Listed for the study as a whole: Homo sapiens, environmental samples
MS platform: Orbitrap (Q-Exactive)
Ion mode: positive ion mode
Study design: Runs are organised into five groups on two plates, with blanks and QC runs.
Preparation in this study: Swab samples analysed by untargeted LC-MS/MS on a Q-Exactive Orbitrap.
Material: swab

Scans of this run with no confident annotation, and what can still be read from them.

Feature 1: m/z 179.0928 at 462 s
137.082;100.0 [C6H9N4+ loss of C2H2O]
95.061;29.5 [C5H7N2+ loss of C3H4N2O]
138.102;23.0
136.087;22.5 [C7H10N3+ loss of HNCO]
179.093;21.5 [precursor]
110.072;20.5 [C5H8N3+ loss of C3H3NO]
112.087;16.1 [C5H10N3+ loss of C3HNO]
97.076;13.5 [C5H9N2+ loss of C3H2N2O]
139.098;12.7
116.972;12.6
Annotation: Ion C8H11N4O+, likely [M+H]+ of C8H10N4O; structure open. Estimated probability 0.83.

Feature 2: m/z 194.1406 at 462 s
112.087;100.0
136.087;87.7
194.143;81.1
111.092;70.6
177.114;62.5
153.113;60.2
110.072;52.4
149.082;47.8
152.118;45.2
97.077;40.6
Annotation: Precursor loses NH3 to 177.114, C2H7N to 149.082. Formula candidates: C9H16N5+ (92% of fragment height). Assuming C9H16N5+: fragment formulas: 153.113 C7H13N4+, 152.118 C8H14N3+, 149.082 C7H9N4+, 136.087 C7H10N3+, 112.087 C5H10N3+, 111.092 C6H11N2+, 110.072 C5H8N3+, 97.077 C5H9N2+.

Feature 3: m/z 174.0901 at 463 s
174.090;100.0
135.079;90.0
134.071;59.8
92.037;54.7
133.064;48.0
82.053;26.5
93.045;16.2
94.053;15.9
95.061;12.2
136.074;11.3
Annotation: Low-mass fragments fit 134.071 C7H8N3+.

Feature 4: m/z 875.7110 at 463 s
875.708;100.0 [precursor]
95.086;11.8 [C7H11+]
81.071;9.8 [C6H9+]
121.102;8.6 [C9H13+]
593.452;8.1 [C37H62NaO4+]
93.070;7.2 [C7H9+]
621.489;6.8 [C41H65O4+]
83.086;6.3 [C6H11+]
597.494;5.7
135.118;4.9
Annotation: Ion formula probably C55H96NaO6+.

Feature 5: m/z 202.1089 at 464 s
161.082;100.0 [C8H9N4+ loss of C2H3N]
202.109;46.7 [precursor]
142.159;27.7
120.056;17.1 [C6H6N3+ loss of C4H6N2]
122.072;13.5 [C6H8N3+ loss of C4H4N2]
135.068;13.0
162.092;12.2
121.967;11.7
134.071;11.3 [C7H8N3+ loss of C3H4N2]
179.093;9.8
Annotation: Ion formula probably C10H12N5+. Estimated probability 0.86.

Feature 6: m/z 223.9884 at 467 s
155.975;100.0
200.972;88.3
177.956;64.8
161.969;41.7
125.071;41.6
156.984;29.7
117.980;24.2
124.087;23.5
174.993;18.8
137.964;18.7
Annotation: Likely inorganic or metal-containing ion. Estimated probability 0.80.

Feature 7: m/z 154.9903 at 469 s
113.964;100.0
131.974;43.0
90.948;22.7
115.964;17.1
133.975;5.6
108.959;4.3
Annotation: Likely inorganic or metal-containing ion. Estimated probability 0.80.

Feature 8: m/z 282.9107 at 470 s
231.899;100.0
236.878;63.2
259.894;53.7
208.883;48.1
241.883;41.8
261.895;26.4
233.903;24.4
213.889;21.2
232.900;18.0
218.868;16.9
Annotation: Likely inorganic or metal-containing ion. Estimated probability 0.80.

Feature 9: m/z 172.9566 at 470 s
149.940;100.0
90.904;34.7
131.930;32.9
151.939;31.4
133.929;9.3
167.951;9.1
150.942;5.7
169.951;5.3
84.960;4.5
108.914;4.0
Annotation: Likely inorganic or metal-containing ion. Estimated probability 0.80.

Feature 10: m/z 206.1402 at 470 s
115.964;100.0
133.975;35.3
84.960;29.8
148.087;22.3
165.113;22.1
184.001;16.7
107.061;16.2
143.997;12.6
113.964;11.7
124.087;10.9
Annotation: Ion formula C10H16N5+; adduct and structure open. A better scan would help confirm this. Much of the strong signal is not assigned to this ion.

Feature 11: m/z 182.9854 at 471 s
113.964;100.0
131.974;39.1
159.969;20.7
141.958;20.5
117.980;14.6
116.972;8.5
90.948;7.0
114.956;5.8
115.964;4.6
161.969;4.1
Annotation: Likely inorganic or metal-containing ion. Estimated probability 0.80.

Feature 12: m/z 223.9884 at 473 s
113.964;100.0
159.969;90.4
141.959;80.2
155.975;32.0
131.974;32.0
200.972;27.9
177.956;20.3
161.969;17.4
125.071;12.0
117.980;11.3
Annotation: Likely inorganic or metal-containing ion. Estimated probability 0.80.

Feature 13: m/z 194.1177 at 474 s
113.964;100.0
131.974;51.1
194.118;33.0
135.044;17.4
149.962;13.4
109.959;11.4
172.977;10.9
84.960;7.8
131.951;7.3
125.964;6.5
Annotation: Ion formula probably C11H16NO2+. Much of the strong signal is not assigned to this ion.

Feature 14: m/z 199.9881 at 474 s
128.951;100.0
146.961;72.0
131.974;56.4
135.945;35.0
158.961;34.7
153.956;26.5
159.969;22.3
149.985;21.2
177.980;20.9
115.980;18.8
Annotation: Likely inorganic or metal-containing ion. Estimated probability 0.80.

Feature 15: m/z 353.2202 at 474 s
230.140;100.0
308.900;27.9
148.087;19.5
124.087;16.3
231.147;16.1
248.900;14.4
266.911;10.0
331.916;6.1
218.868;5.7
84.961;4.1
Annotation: Probably not a sample metabolite as such: magnesium adduct ion, MgC13H35N3O4S+. Estimated probability 0.71.
